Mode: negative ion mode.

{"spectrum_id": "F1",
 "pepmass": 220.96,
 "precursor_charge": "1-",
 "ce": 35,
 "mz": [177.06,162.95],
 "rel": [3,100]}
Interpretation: Composition C8H5Cl2O3-; not identified further. What was isolated is the M+2 isotope of that ion. Eluted at 789 s.

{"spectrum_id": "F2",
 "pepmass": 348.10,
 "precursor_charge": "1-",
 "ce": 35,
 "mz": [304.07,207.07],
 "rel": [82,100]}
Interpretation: [M-H]- of C16H19N3O4S; probably Ampicillin, CC1(C)SC2C(NC(=O)C(N)c3ccccc3)C(=O)N2C1C(=O)O or a near isomer. This scan alone may not settle the call. (p = 0.75). Eluted at 790 s.
Structure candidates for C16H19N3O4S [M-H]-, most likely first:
  Ampicillin, CC1(C)SC2C(NC(=O)C(N)c3ccccc3)C(=O)N2C1C(=O)O 0.16
  Penicillin T, CC1(C)SC2C(NC(=O)Cc3ccc(N)cc3)C(=O)N2C1C(=O)O 0.03
  other 0.81

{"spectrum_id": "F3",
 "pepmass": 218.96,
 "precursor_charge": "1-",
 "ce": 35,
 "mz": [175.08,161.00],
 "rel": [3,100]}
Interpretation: Tentative composition C8H5Cl2O3-. This scan alone may not settle the call. Eluted at 791 s.

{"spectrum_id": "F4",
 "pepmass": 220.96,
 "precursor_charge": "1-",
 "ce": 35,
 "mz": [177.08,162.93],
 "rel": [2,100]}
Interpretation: Tentative composition C8H5Cl2O3-. What was isolated is the M+2 isotope of that ion. Eluted at 791 s.

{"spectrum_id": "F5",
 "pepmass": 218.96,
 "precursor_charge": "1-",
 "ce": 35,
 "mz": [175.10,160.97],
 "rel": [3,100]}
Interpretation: Composition C8H5Cl2O3-; not identified further. This scan alone may not settle the call. Eluted at 792 s.

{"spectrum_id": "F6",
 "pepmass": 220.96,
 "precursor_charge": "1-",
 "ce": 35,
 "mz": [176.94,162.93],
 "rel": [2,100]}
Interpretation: Composition C8H5Cl2O3-; not identified further. What was isolated is the M+2 isotope of that ion. Eluted at 793 s.

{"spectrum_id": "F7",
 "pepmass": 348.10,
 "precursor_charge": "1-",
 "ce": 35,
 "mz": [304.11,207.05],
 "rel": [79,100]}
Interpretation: [M-H]- of C16H19N3O4S; probably Ampicillin, CC1(C)SC2C(NC(=O)C(N)c3ccccc3)C(=O)N2C1C(=O)O or a near isomer. This scan alone may not settle the call. (p = 0.75). Eluted at 794 s.
Structure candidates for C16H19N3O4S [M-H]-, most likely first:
  Ampicillin, CC1(C)SC2C(NC(=O)C(N)c3ccccc3)C(=O)N2C1C(=O)O 0.16
  Penicillin T, CC1(C)SC2C(NC(=O)Cc3ccc(N)cc3)C(=O)N2C1C(=O)O 0.03
  other 0.81

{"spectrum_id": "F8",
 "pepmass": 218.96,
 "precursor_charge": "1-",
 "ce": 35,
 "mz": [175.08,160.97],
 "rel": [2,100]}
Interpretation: Tentative composition C8H5Cl2O3-. Eluted at 794 s.

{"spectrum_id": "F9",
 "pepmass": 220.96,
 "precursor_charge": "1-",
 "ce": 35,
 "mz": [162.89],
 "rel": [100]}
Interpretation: Tentative composition C8H5Cl2O3-. What was isolated is the M+2 isotope of that ion. Eluted at 794 s.

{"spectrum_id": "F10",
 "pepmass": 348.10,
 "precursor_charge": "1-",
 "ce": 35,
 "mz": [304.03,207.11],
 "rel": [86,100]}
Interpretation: Tentative composition C16H18N3O4S-. This scan alone may not settle the call. Eluted at 796 s.

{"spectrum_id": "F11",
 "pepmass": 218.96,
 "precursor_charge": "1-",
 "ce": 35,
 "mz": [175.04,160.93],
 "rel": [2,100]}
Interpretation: Tentative composition C8H5Cl2O3-. Eluted at 796 s.

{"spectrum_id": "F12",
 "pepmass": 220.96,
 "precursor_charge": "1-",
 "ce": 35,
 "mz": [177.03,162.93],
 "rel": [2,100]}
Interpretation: Composition C8H5Cl2O3-; not identified further. What was isolated is the M+2 isotope of that ion. Eluted at 796 s.

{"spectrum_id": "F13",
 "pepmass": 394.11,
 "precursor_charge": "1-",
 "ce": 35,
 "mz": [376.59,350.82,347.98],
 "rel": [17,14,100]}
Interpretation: Tentative composition C17H20N3O6S-. This ion alone may not settle the call. Eluted at 797 s.

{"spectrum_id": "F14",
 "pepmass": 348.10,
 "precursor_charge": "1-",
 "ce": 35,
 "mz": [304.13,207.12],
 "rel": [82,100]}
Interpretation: Tentative composition C16H18N3O4S-. This scan alone may not settle the call. Eluted at 797 s.

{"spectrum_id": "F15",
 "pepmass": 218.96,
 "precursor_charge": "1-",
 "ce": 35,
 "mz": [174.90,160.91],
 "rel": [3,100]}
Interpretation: Tentative composition C8H5Cl2O3-. This scan alone may not settle the call. Eluted at 798 s.

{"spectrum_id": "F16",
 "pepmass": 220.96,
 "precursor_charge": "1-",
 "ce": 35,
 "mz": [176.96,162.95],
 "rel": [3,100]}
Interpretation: Composition C8H5Cl2O3-; not identified further. What was isolated is the M+2 isotope of that ion. Eluted at 798 s.

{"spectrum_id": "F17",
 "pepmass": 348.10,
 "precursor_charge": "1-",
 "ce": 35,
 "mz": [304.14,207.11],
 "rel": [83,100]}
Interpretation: [M-H]- of C16H19N3O4S; probably Ampicillin, CC1(C)SC2C(NC(=O)C(N)c3ccccc3)C(=O)N2C1C(=O)O or a near isomer. This scan alone may not settle the call. (p = 0.75). Eluted at 799 s.
Structure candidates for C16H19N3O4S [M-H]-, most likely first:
  Ampicillin, CC1(C)SC2C(NC(=O)C(N)c3ccccc3)C(=O)N2C1C(=O)O 0.16
  Penicillin T, CC1(C)SC2C(NC(=O)Cc3ccc(N)cc3)C(=O)N2C1C(=O)O 0.03
  other 0.81

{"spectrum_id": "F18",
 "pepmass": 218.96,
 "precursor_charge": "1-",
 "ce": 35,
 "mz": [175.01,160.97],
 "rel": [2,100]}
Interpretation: Tentative composition C8H5Cl2O3-. This scan alone may not settle the call. Eluted at 799 s.

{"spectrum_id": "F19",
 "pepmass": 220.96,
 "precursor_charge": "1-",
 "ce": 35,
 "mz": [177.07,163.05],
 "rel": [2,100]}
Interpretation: Tentative composition C8H5Cl2O3-. What was isolated is the M+2 isotope of that ion. Eluted at 800 s.

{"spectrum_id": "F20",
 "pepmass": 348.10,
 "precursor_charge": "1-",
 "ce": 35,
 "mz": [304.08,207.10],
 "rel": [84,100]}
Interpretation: [M-H]- of C16H19N3O4S; probably Ampicillin, CC1(C)SC2C(NC(=O)C(N)c3ccccc3)C(=O)N2C1C(=O)O or a near isomer. This scan alone may not settle the call. (p = 0.75). Eluted at 801 s.
Structure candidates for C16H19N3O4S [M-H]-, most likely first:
  Ampicillin, CC1(C)SC2C(NC(=O)C(N)c3ccccc3)C(=O)N2C1C(=O)O 0.16
  Penicillin T, CC1(C)SC2C(NC(=O)Cc3ccc(N)cc3)C(=O)N2C1C(=O)O 0.03
  other 0.81

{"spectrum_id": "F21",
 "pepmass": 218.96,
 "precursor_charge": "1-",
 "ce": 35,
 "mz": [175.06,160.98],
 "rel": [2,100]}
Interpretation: Tentative composition C8H5Cl2O3-. Eluted at 801 s.

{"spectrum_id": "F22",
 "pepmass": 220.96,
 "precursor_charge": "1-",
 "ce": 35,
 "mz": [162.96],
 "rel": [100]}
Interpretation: Composition C8H5Cl2O3-; not identified further. What was isolated is the M+2 isotope of that ion. Eluted at 801 s.

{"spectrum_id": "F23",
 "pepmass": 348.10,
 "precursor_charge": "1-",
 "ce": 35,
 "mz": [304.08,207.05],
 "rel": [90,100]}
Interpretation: [M-H]- of C16H19N3O4S; probably Ampicillin, CC1(C)SC2C(NC(=O)C(N)c3ccccc3)C(=O)N2C1C(=O)O or a near isomer. This scan alone may not settle the call. (p = 0.75). Eluted at 803 s.
Structure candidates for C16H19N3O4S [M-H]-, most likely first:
  Ampicillin, CC1(C)SC2C(NC(=O)C(N)c3ccccc3)C(=O)N2C1C(=O)O 0.16
  Penicillin T, CC1(C)SC2C(NC(=O)Cc3ccc(N)cc3)C(=O)N2C1C(=O)O 0.03
  other 0.81

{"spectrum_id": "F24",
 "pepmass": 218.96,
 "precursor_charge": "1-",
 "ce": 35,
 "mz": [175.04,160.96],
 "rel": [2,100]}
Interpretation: Composition C8H5Cl2O3-; not identified further. Eluted at 803 s.

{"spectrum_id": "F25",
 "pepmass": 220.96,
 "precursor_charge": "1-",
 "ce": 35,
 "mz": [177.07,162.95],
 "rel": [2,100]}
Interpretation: Composition C8H5Cl2O3-; not identified further. What was isolated is the M+2 isotope of that ion. Eluted at 803 s.

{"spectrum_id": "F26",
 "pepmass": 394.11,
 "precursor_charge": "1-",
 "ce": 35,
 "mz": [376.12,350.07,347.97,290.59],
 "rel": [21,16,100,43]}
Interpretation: Tentative composition C17H20N3O6S-. This ion alone may not settle the call. Eluted at 803 s.

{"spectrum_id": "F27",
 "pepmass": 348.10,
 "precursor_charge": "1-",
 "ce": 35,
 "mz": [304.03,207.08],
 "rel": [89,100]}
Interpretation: Tentative composition C16H18N3O4S-. This scan alone may not settle the call. Eluted at 804 s.

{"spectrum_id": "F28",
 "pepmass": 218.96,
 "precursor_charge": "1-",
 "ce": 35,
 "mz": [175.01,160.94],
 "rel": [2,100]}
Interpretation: Composition C8H5Cl2O3-; not identified further. This scan alone may not settle the call. Eluted at 805 s.

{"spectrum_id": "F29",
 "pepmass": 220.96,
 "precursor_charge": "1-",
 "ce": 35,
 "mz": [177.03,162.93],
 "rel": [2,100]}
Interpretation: Tentative composition C8H5Cl2O3-. What was isolated is the M+2 isotope of that ion. Eluted at 805 s.

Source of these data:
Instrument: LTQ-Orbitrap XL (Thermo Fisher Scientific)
Sample: blank injection
Project: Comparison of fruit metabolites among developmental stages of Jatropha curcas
